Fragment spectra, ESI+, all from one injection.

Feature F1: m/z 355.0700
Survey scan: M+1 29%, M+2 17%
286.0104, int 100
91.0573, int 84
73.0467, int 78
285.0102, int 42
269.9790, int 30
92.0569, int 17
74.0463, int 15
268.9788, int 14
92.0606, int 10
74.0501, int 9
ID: Reads as siloxane background ion. A better scan would help confirm this. Retention time: 49 s. Collision energy 35.

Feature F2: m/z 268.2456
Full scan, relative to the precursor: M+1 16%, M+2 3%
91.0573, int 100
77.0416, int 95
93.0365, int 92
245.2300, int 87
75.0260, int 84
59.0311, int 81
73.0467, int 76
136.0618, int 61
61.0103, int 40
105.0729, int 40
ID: No formula scored well. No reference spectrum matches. Retention time: 49 s. Collision energy 35.

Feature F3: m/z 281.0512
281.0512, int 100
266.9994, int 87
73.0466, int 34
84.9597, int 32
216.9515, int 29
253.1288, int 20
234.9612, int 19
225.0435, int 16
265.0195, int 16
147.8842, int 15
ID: Reads as siloxane background ion. A better scan would help confirm this. Retention time: 49 s. Collision energy 35.

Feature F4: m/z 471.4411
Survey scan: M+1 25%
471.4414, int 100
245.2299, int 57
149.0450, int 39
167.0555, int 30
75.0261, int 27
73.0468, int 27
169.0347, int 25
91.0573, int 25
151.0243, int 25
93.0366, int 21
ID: No formula scored well. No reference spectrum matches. Retention time: 50 s. Collision energy 35.

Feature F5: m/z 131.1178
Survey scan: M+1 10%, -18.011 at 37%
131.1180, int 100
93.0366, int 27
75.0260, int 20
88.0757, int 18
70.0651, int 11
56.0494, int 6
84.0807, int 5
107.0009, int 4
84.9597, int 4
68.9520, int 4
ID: Composition C6H15N2O+; not identified further. May be an in-source fragment. Retention time: 50 s. Collision energy 35.

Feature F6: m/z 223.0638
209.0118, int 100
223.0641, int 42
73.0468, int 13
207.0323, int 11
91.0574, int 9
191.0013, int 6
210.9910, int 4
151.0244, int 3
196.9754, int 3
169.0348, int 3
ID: Reads as metal adduct ion. Retention time: 50 s. Collision energy 35.

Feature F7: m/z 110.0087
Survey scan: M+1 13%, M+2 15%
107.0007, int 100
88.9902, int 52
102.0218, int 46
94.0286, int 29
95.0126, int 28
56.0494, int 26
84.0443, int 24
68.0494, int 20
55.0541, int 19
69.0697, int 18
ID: Likely magnesium adduct ion: MgC3H4NO2+. A better scan would help confirm this. Retention time: 50 s. Collision energy 35.

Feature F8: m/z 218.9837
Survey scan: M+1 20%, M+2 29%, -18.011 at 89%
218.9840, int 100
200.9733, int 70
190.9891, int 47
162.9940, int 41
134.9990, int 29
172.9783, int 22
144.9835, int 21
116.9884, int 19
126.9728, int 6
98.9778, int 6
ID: Tentative composition C7H4N2NaO3S+. The call may need more than this one scan. Retention time: 51 s. Collision energy 35.
Assigned peaks: m/z 218.9840 C7H4N2NaO3S+ (precursor) | m/z 190.9891 C6H4N2NaO2S+ (loss of CO) | m/z 162.9940 C5H4N2NaOS+ (loss of C2O2) | m/z 134.9990 C4H4N2NaS+ (loss of C3O3)

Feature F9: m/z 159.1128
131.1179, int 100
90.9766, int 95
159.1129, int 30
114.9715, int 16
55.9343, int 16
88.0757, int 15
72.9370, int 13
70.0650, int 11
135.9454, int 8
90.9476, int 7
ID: [M+H]+ of C7H14N2O2; a weak lead is 4-(2-hydroxyethyl)piperazine-1-carbaldehyde, O=CN1CCN(CCO)CC1 or something close to it. The spectrum may be mixed. Retention time: 51 s. Collision energy 35.

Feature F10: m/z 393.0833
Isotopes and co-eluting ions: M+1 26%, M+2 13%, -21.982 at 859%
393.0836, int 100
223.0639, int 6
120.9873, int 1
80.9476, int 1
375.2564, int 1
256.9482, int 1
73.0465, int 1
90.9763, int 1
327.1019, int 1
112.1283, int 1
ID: Reads as siloxane background ion. Retention time: 51 s. Collision energy 35.

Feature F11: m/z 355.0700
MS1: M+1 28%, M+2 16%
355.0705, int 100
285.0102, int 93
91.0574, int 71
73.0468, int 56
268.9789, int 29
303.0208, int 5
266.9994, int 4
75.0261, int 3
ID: Reads as siloxane background ion. Retention time: 51 s. Collision energy 35.

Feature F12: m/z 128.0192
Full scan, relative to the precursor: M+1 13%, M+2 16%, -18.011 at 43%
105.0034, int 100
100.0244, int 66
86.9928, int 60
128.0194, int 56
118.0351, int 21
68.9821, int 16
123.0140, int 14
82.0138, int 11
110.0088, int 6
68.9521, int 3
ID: Likely magnesium adduct ion: MgC3H6NO3+. Retention time: 52 s. Collision energy 35.

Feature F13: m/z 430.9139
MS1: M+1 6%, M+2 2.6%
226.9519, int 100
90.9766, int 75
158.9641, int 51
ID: Reads as inorganic or metal-containing ion. Retention time: 52 s. Collision energy 35.

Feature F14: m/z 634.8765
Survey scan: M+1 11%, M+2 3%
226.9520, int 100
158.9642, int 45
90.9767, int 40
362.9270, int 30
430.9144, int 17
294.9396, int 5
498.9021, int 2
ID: Reads as inorganic or metal-containing ion. Retention time: 53 s. Collision energy 35.

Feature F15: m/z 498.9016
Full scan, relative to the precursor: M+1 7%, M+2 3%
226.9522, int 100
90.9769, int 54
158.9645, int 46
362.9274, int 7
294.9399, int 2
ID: Likely salt cluster ion: C7H3O10F6Na6+. Retention time: 53 s. Collision energy 35.

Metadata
Organism or sample type: Homo sapiens
Acquired on: Thermo Orbitrap Fusion Lumos Tribrid
Clinical group: leukemia
Method: reversed-phase positive mode
Material: pre-infusion CD19 CAR-T cells
Run details: sample source: CAR-T cells; outcome: Long term responders
Project: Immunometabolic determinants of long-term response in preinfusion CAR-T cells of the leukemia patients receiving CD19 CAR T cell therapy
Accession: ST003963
